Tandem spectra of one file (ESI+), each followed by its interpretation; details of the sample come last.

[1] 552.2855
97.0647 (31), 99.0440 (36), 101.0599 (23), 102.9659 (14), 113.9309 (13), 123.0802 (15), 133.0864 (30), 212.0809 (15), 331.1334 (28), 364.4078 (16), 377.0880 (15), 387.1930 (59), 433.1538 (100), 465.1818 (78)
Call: Fragments with one fitting formula: 133.0864 C6H13O3+, 101.0599 C5H9O2+. Retention 4.4 min.

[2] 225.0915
105.0336 (6, C7H5O+ loss of C8H8O), 165.0704 (23, C13H9+ loss of C2H4O2), 197.0966 (100, C14H13O+ loss of CO), 225.0917 (60, C15H13O2+ precursor)
Call: [M+H-H2O]+ of C15H14O3; best candidate, uncertain: methyl 2-hydroxy-2,2-diphenylacetate, COC(=O)C(O)(c1ccccc1)c1ccccc1. Retention 4.4 min.
Chance of each structure for C15H14O3 [M+H-H2O]+: methyl 2-hydroxy-2,2-diphenylacetate, COC(=O)C(O)(c1ccccc1)c1ccccc1, p=0.69; none of these, p=0.31

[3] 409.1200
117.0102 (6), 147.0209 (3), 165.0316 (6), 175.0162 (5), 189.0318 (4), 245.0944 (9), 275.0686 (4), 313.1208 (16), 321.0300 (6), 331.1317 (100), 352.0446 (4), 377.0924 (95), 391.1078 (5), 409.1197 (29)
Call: Likely metal adduct ion. Retention 4.4 min.

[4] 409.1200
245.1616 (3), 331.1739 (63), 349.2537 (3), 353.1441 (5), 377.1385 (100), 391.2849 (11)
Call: Likely metal adduct ion. A better scan would help confirm this. Retention 4.4 min.

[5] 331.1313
101.0598 (7, C5H9O2+), 175.0160 (81, C6H8O4P+ loss of C9H16O2), 181.0265 (2), 227.0475 (8, C10H12O4P+ loss of C5H12O2), 231.0787 (23, C10H16O4P+ loss of C5H8O2), 275.0686 (23, C11H16O6P+ loss of C4H8), 331.1315 (100, C15H24O6P+ precursor)
Call: Best ion formula, uncertain: C15H24O6P+. Retention 4.4 min.
Chance of each structure for C15H23O6P [M+H]+: CCCCOP(=O)(OCC1(CO)COC1)Oc1ccccc1 (in silico), p=0.15; none of these, p=0.85

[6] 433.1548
117.0102 (33), 147.0211 (17, C5H8O3P+), 165.0316 (5, C5H10O4P+), 175.0161 (5, C6H8O4P+), 227.0479 (1), 231.0787 (2), 241.0630 (3, C11H14O4P+ loss of C8H17O3P), 244.9984 (3, C5H11O7P2+ loss of C14H20), 321.0297 (28, C11H15O7P2+ loss of C8H16), 347.0819 (6, C14H21O6P2+ loss of C5H10O), 377.0925 (67, C15H23O7P2+ loss of C4H8), 433.1553 (100, C19H31O7P2+ precursor)
Call: Best ion formula, uncertain: C19H31O7P2+. Retention 4.5 min.
Chance of each structure for C19H30O7P2 [M+H]+: CC(C)(C)c1ccc(OP2(=O)OCC3(COP(=O)(O)C3)CO2)c(C(C)(C)C)c1 (in silico), p=0.16; none of these, p=0.84

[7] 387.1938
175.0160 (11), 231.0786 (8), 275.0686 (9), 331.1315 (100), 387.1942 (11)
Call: Losses from the precursor: C4H8 to 331.1315. Formula candidates: C19H32O6P+ 0.49. Retention 4.5 min.

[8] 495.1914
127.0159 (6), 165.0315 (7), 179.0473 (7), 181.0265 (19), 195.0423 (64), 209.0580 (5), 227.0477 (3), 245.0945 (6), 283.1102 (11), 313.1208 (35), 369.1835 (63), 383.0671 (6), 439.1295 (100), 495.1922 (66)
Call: Losses from the precursor: C4H8 to 439.1295. Formula candidates: C21H37O9P2+ 0.69. The first would be C21H36O9P2 as [M+H]+. Assuming C21H37O9P2+: assigned ions: 439.1295 C17H29O9P2+, 383.0671 C13H21O9P2+, 369.1835 C19H30O5P+, 313.1208 C15H22O5P+, 283.1102 C14H20O4P+, 245.0945 C11H18O4P+, 209.0580 C7H14O5P+, 195.0423 C6H12O5P+, 181.0265 C5H10O5P+, 179.0473 C6H12O4P+, 165.0315 C5H10O4P+, 127.0159 C2H8O4P+. Retention 4.6 min.

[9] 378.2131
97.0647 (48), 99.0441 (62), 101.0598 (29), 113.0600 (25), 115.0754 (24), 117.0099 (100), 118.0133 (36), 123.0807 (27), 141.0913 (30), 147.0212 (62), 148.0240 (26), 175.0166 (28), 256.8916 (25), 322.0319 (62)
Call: Fragments with one fitting formula: 141.0913 C8H13O2+, 123.0807 C8H11O+, 115.0754 C6H11O2+, 113.0600 C6H9O2+, 101.0598 C5H9O2+, 99.0441 C5H7O2+. Retention 4.6 min.

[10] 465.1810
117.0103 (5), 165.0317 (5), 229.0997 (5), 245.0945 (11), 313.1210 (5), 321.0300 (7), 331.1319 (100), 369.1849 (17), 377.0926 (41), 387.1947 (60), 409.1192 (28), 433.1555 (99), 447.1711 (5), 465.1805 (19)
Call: Losses from the precursor: CH4O to 433.1555, C4H8 to 409.1192. Formula candidates: C20H35O8P2+ 0.52. The first would be C20H34O8P2 as [M+H]+. Assuming C20H35O8P2+: main product ions: 447.1711 C20H33O7P2+, 433.1555 C19H31O7P2+, 409.1192 C16H27O8P2+, 377.0926 C15H23O7P2+, 369.1849 C19H30O5P+, 321.0300 C11H15O7P2+, 313.1210 C15H22O5P+, 245.0945 C11H18O4P+, 229.0997 C11H18O3P+, 165.0317 C5H10O4P+. Retention 4.6 min.

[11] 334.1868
95.0851 (27, C7H11+), 97.0647 (100, C6H9O+), 99.0442 (51, C5H7O2+), 101.0597 (64, C5H9O2+), 113.0600 (76, C6H9O2+), 115.0760 (38, C6H11O2+), 123.0805 (29, C8H11O+), 131.0708 (40, C6H11O3+), 156.1392 (34, C9H18NO+ loss of C6H10O6), 157.0875 (32), 169.0866 (56, C9H13O3+ loss of C6H15NO4), 176.0194 (30, C5H6NO6+ loss of C10H22O), 177.0203 (49), 215.1285 (40, C11H19O4+ loss of C4H9NO3)
Call: The ion is C15H28NO7+. A better scan would help confirm this. Retention 4.6 min.

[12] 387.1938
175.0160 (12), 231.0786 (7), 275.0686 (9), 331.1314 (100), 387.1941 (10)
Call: Losses from the precursor: C4H8 to 331.1314. Formula candidates: C19H32O6P+ 0.44. Retention 4.7 min.

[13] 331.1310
101.0598 (6, C5H9O2+), 175.0159 (65, C6H8O4P+ loss of C9H16O2), 181.0263 (2), 227.0475 (5, C10H12O4P+ loss of C5H12O2), 231.0786 (20, C10H16O4P+ loss of C5H8O2), 275.0686 (20, C11H16O6P+ loss of C4H8), 331.1314 (100, C15H24O6P+ precursor)
Call: Best ion formula, uncertain: C15H24O6P+. Retention 4.7 min.
Chance of each structure for C15H23O6P [M+H]+: CCCCOP(=O)(OCC1(CO)COC1)Oc1ccccc1 (in silico), p=0.15; none of these, p=0.85

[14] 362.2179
95.0855 (13, C7H11+), 97.0648 (85, C6H9O+), 99.0440 (100, C5H7O2+), 99.0808 (8, C6H11O+), 101.0597 (43, C5H9O2+), 111.0804 (24, C7H11O+), 113.0598 (48, C6H9O2+), 115.0754 (37, C6H11O2+), 121.1006 (18, C9H13+), 123.0802 (26, C8H11O+), 131.0706 (21, C6H11O3+), 157.0861 (29, C8H13O3+), 161.1011 (9), 169.0870 (10, C9H13O3+ loss of C8H19NO4)
Call: Ion C17H32NO7+, likely [M+NH4]+ of C17H28O7; structure open. Retention 4.8 min.

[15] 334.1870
97.0649 (100, C6H9O+), 99.0441 (67, C5H7O2+), 101.0598 (51, C5H9O2+), 109.0647 (30, C7H9O+), 111.0805 (21, C7H11O+), 113.0599 (70, C6H9O2+), 115.0752 (57, C6H11O2+), 123.0808 (34, C8H11O+), 127.0761 (22, C7H11O2+), 131.0706 (37, C6H11O3+), 149.0609 (17, C9H9O2+ loss of C6H19NO5), 156.1389 (22, C9H18NO+ loss of C6H10O6), 169.0862 (45, C9H13O3+ loss of C6H15NO4), 215.1279 (50, C11H19O4+ loss of C4H9NO3)
Call: The ion is C15H28NO7+. A better scan would help confirm this. Retention 4.8 min.

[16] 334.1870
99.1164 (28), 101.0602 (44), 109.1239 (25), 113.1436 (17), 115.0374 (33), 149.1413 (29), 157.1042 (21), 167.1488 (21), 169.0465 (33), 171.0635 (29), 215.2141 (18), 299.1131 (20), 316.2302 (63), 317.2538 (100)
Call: Best ion formula, uncertain: C15H28NO7+. A better scan would help confirm this. Some main peaks are unassigned, so the spectrum may be mixed. Retention 4.8 min.

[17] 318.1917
95.0855 (5, C7H11+), 97.0648 (41, C6H9O+), 99.0440 (100, C5H7O2+), 101.0597 (11, C5H9O2+), 109.0653 (4), 111.0444 (5, C6H7O2+), 113.0597 (10, C6H9O2+), 115.0755 (30, C6H11O2+), 123.0805 (7, C8H11O+ loss of C7H17NO5), 137.0966 (6, C9H13O+ loss of C6H15NO5), 141.0914 (6, C8H13O2+ loss of C7H15NO4), 145.0494 (4, C6H9O4+ loss of C9H19NO2), 157.0862 (37, C8H13O3+ loss of C7H15NO3), 169.0863 (6, C9H13O3+ loss of C6H15NO3)
Call: Ion C15H28NO6+, likely [M+NH4]+ of C15H24O6; structure open. Retention 4.8 min.
Chance of each structure for C15H24O6 [M+NH4]+: CC=COC1C(C2COC(C)(C)O2)OC2OC(C)(C)OC21, p=0.11; none of these, p=0.89

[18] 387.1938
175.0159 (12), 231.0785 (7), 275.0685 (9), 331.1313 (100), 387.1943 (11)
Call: Losses from the precursor: C4H8 to 331.1313. Formula candidates: C19H32O6P+ 0.44. Retention 4.8 min.

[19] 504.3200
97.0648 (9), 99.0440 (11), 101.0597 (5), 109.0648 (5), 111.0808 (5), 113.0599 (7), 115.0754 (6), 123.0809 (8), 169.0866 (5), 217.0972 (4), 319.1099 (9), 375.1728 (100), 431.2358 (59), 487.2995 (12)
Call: Fragments with one fitting formula: 123.0809 C8H11O+, 115.0754 C6H11O2+, 113.0599 C6H9O2+, 111.0808 C7H11O+, 109.0648 C7H9O+. Retention 4.9 min.

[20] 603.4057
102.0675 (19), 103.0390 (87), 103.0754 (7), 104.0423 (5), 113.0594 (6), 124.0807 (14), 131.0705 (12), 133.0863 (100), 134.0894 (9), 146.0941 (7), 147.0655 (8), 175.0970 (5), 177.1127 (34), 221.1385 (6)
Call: Fragments with one fitting formula: 133.0863 C6H13O3+, 131.0705 C6H11O3+, 103.0754 C5H11O2+, 103.0390 C4H7O3+. Retention 4.9 min.

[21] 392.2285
97.0647 (57, C6H9O+), 99.0441 (100, C5H7O2+), 101.0597 (35, C5H9O2+), 111.0441 (27, C6H7O2+), 111.0813 (17, C7H11O+), 113.0598 (63, C6H9O2+), 115.0756 (36, C6H11O2+), 123.0810 (33, C8H11O+), 125.0601 (18, C7H9O2+), 127.0757 (16, C7H11O2+), 157.0874 (35), 165.0917 (16, C10H13O2+), 180.1018 (21, C10H14NO2+), 335.7054 (17)
Call: Best ion formula, uncertain: C18H34NO8+. Retention 4.9 min.

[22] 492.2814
97.0648 (46, C6H9O+), 99.0441 (55, C5H7O2+), 101.0598 (23, C5H9O2+), 102.0675 (24), 103.0390 (78, C4H7O3+), 111.0803 (18, C7H11O+), 113.0600 (39, C6H9O2+), 115.0753 (23, C6H11O2+), 123.0807 (25, C8H11O+), 124.0806 (13), 131.0705 (36, C6H11O3+), 133.0864 (100, C6H13O3+), 177.1129 (35, C8H17O4+), 447.2084 (22)
Call: The ion is C23H42NO10+. A better scan would help confirm this. Retention 4.9 min.

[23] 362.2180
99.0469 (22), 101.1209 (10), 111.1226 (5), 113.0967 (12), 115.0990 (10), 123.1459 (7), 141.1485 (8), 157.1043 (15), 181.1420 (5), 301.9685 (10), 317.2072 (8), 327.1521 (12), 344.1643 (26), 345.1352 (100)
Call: The ion is C17H32NO7+. A better scan would help confirm this. Some main peaks are unassigned, so the spectrum may be mixed. Retention 5.0 min.

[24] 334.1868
97.0647 (100, C6H9O+), 99.0441 (77, C5H7O2+), 101.0599 (52, C5H9O2+), 109.0654 (24, C7H9O+), 111.0440 (25, C6H7O2+), 111.0807 (27, C7H11O+), 113.0600 (47, C6H9O2+), 115.0753 (49, C6H11O2+), 123.0814 (25, C8H11O+), 131.0704 (36, C6H11O3+), 157.0877 (23), 169.0868 (40, C9H13O3+ loss of C6H15NO4), 215.1290 (52, C11H19O4+ loss of C4H9NO3), 316.1887 (16)
Call: Ion C15H28NO7+, likely [M+NH4]+ of C15H24O7; structure open. A better scan would help confirm this. Retention 5.0 min.

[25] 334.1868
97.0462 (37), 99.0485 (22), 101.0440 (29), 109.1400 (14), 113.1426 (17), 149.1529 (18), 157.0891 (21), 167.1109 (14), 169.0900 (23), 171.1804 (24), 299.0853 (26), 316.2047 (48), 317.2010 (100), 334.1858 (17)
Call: Best ion formula, uncertain: C15H28NO7+. A better scan would help confirm this. Some main peaks are unassigned, so the spectrum may be mixed. Retention 5.0 min.

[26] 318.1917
97.0648 (37, C6H9O+), 99.0441 (100, C5H7O2+), 101.0598 (14, C5H9O2+), 109.0652 (6, C7H9O+), 111.0439 (5, C6H7O2+), 113.0599 (9, C6H9O2+), 115.0755 (34, C6H11O2+), 123.0807 (7, C8H11O+ loss of C7H17NO5), 137.0959 (5, C9H13O+ loss of C6H15NO5), 141.0913 (6, C8H13O2+ loss of C7H15NO4), 155.0715 (6, C8H11O3+ loss of C7H17NO3), 157.0863 (39, C8H13O3+ loss of C7H15NO3), 169.0860 (6, C9H13O3+ loss of C6H15NO3), 299.2022 (6)
Call: Ion C15H28NO6+, likely [M+NH4]+ of C15H24O6; structure open. Retention 5.0 min.
Chance of each structure for C15H24O6 [M+NH4]+: CC=COC1C(C2COC(C)(C)O2)OC2OC(C)(C)OC21, p=0.11; none of these, p=0.89

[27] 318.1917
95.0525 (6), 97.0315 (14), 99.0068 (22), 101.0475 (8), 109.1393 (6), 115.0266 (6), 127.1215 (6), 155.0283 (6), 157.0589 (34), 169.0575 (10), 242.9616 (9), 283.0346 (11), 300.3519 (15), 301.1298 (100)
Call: The ion is C15H28NO6+. A better scan would help confirm this. Some main peaks are unassigned, so the spectrum may be mixed. Retention 5.0 min.

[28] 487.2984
319.1102 (18, C17H20O4P+ loss of C12H24), 375.1728 (100, C21H28O4P+ loss of C8H16), 431.2358 (15, C25H36O4P+ loss of C4H8)
Call: [M+H]+ of C29H43O4P; best candidate, uncertain: CC(C)(C)c1cc2c(c(C(C)(C)C)c1)OP(=O)(O)Oc1c(cc(C(C)(C)C)cc1C(C)(C)C)C2. Likely class: Organic phosphoric acids and derivatives. Retention 5.0 min.
Chance of each structure for C29H43O4P [M+H]+: CC(C)(C)c1cc2c(c(C(C)(C)C)c1)OP(=O)(O)Oc1c(cc(C(C)(C)C)cc1C(C)(C)C)C2, p=0.54; CC(C)(C)c1ccc2c(C(C)(C)C)c1Cc1c(C(C)(C)C)ccc(c1C(C)(C)C)OP(=O)(O)O2, p=0.04; COP1(=O)Oc2c(cc(C(C)(C)C)cc2C(C)(C)C)-c2cc(C(C)(C)C)cc(C(C)(C)C)c2O1, p=0.04; CC(C)(C)c1cc2c(c(C(C)(C)C)c1)Cc1c(cc(C(C)(C)C)cc1C(C)(C)C)OP(=O)(O)O2, p=0.04; none of these, p=0.34

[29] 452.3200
107.0705 (9, C4H11O3+), 145.1227 (65, C8H17O2+ (*CCOCCOCCCC)), 155.0706 (49, C8H11O3+), 157.0864 (15, C8H13O3+), 163.1333 (100, C8H19O3+ (*OCCOCCOCCCC)), 173.0810 (8, C8H13O4+), 217.1075 (37, C10H17O5+), 255.1596 (36), 261.1336 (11), 317.1964 (59), 332.1344 (13), 388.1976 (19), 396.1064 (19), 434.1574 (16)
Call: Likely Bis[2-(2-butoxyethoxy)ethyl] hexandioate, CCCCOCCOCCOC(=O)CCCCC(=O)OCCOCCOCCCC (C22H42O8, [M+NH4]+). Retention 5.0 min.
Chance of each structure for C22H42O8 [M+NH4]+: Bis[2-(2-butoxyethoxy)ethyl] hexandioate, CCCCOCCOCCOC(=O)CCCCC(=O)OCCOCCOCCCC, p=0.71; bis[2-[2-(2-methylpropoxy)ethoxy]ethyl] hexanedioate, CC(C)COCCOCCOC(=O)CCCCC(=O)OCCOCCOCC(C)C, p=0.07; bis[2-(2-butoxyethoxy)ethyl] 3-methylpentanedioate, CCCCOCCOCCOC(=O)CC(C)CC(=O)OCCOCCOCCCC, p=0.03; none of these, p=0.19

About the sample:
Acquired on: LTQ Velos ETD
Study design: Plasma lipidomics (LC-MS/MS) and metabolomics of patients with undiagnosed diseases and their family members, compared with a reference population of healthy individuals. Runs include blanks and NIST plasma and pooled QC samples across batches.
Method: LC-MS/MS lipidomics, positive mode
Run type: pooled QC
Title: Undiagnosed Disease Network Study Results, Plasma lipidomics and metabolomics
